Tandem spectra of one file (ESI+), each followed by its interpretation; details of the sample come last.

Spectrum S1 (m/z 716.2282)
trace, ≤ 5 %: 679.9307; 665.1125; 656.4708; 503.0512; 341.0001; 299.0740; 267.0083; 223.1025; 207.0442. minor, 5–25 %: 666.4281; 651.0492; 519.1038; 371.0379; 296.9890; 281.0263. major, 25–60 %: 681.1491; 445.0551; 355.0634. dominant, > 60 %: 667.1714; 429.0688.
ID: Likely siloxane background ion. This scan alone may not settle the call. (p = 0.93). Retention time: 902 s.

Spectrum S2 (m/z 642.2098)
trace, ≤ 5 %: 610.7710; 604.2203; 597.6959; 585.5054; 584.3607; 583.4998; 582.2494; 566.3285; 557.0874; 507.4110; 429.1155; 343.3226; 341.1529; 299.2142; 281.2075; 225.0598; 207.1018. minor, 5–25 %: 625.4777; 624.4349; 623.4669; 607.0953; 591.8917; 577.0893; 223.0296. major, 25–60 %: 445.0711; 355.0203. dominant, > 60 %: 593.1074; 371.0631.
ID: Likely siloxane background ion. This scan alone may not settle the call. (p = 0.93). Retention time: 786 s.

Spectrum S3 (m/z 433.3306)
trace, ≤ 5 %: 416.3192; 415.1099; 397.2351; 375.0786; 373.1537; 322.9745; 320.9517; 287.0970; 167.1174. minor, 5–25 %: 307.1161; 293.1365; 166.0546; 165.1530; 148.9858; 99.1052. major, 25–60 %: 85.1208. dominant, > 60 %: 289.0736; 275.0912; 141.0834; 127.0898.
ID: Best ion formula, uncertain: C27H45O4+. This scan alone may not settle the call. Much of the strong signal is not assigned to this ion. Retention time: 876 s.

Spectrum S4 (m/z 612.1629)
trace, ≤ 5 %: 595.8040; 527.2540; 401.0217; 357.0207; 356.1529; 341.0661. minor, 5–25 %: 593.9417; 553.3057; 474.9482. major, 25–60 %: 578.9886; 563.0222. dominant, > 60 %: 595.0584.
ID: Likely siloxane background ion. This scan alone may not settle the call. (p = 0.93). Retention time: 843 s.

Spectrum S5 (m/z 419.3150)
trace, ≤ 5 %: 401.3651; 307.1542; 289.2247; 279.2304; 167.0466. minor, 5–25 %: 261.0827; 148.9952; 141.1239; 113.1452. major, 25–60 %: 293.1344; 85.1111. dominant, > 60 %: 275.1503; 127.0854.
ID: Best ion formula, uncertain: C26H43O4+. This scan alone may not settle the call. Much of the strong signal is not assigned to this ion. Retention time: 790 s.

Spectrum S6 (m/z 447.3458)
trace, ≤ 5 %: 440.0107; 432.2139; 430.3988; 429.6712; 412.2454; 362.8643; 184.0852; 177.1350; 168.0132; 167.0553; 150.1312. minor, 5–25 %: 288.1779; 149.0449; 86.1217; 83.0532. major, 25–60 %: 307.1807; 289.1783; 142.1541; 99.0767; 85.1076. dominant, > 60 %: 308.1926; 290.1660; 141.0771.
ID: Best ion formula, uncertain: C28H47O4+. Much of the strong signal is not assigned to this ion. Retention time: 893 s.

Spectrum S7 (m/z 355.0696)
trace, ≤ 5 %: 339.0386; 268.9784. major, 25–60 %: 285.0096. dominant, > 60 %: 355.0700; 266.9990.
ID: Likely siloxane background ion. (p = 0.95). Retention time: 818 s.

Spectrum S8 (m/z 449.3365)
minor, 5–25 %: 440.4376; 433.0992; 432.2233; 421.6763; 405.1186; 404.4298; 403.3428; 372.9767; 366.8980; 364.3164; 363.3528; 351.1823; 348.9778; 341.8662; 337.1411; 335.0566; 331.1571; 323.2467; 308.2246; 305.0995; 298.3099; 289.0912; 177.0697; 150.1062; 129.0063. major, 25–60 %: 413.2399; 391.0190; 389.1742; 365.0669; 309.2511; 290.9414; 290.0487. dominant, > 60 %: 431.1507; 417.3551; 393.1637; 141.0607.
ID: Best ion formula, uncertain: C26H45N2O4+. This scan alone may not settle the call. Much of the strong signal is not assigned to this ion. Retention time: 830 s.

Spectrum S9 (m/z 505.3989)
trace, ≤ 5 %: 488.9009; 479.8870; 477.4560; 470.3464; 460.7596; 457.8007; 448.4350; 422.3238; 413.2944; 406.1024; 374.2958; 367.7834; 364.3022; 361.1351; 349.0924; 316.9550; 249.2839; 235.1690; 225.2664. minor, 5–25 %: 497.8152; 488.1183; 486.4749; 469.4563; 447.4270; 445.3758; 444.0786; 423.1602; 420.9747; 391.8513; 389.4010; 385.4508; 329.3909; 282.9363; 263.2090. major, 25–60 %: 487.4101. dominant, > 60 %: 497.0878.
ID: Best ion formula, uncertain: C30H53N2O4+. This scan alone may not settle the call. Much of the strong signal is not assigned to this ion. Retention time: 892 s.

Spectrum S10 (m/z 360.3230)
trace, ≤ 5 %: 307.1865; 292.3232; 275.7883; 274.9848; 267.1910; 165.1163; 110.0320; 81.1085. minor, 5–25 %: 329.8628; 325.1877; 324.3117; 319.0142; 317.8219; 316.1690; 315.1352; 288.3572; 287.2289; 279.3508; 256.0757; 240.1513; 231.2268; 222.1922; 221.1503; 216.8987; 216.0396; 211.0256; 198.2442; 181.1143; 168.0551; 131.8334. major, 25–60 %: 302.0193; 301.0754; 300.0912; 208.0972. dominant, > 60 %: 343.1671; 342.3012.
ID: Ion formula C22H43NNaO+; adduct and structure open. Another ion of the same compound would help confirm this. Retention time: 827 s.

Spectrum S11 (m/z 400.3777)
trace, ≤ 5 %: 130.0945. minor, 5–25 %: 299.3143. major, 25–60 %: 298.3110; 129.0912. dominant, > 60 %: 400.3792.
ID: Fragments: 298.3110 C19H40NO+, 129.0912 C7H13O2+. Best ion formula, uncertain: C24H50NO3+. (p = 0.69). Retention time: 827 s.

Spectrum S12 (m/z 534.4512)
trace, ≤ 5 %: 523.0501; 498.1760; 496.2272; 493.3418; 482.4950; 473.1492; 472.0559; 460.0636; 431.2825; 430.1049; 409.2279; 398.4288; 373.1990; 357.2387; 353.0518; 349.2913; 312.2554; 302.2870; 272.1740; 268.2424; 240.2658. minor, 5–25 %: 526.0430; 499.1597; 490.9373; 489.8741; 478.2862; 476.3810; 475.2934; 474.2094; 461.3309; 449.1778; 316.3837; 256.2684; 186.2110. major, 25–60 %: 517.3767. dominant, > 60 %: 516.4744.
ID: Best ion formula, uncertain: C33H60NO4+. This scan alone may not settle the call. Much of the strong signal is not assigned to this ion. Retention time: 925 s.

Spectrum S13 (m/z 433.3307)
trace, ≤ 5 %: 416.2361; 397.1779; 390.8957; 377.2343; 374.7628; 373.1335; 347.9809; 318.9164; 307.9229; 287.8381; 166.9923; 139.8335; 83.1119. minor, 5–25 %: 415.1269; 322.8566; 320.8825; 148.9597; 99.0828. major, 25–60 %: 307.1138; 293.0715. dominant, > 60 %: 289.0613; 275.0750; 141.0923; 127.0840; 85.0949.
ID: Best ion formula, uncertain: C27H45O4+. This scan alone may not settle the call. Much of the strong signal is not assigned to this ion. Retention time: 845 s.

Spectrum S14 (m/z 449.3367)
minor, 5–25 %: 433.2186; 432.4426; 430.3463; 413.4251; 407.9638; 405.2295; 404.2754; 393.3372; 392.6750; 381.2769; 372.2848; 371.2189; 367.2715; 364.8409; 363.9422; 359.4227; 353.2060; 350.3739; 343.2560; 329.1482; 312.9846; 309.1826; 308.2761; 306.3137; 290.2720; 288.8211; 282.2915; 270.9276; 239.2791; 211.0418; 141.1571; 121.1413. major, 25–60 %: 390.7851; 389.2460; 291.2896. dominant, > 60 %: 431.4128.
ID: Best ion formula, uncertain: C26H45N2O4+. This scan alone may not settle the call. Much of the strong signal is not assigned to this ion. Retention time: 796 s.

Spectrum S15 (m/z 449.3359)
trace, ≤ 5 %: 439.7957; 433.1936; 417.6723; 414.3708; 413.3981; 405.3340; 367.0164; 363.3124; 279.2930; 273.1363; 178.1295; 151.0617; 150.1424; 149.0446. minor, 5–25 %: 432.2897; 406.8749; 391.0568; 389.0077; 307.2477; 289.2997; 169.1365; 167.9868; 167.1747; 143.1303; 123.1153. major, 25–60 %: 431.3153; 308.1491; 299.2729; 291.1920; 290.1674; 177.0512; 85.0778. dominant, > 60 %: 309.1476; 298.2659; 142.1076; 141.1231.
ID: Best ion formula, uncertain: C26H45N2O4+. Much of the strong signal is not assigned to this ion. Retention time: 879 s.

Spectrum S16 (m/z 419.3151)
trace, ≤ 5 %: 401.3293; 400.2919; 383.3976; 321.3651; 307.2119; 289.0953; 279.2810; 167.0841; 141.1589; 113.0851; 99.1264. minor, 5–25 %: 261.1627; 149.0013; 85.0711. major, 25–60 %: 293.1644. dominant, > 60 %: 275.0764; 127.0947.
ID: Ion formula C26H43O4+; adduct and structure open. This scan alone may not settle the call. Much of the strong signal is not assigned to this ion. Retention time: 810 s.

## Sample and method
Source: Homo sapiens
Material: plasma
Extract: modified Folch chloroform/methanol
Method: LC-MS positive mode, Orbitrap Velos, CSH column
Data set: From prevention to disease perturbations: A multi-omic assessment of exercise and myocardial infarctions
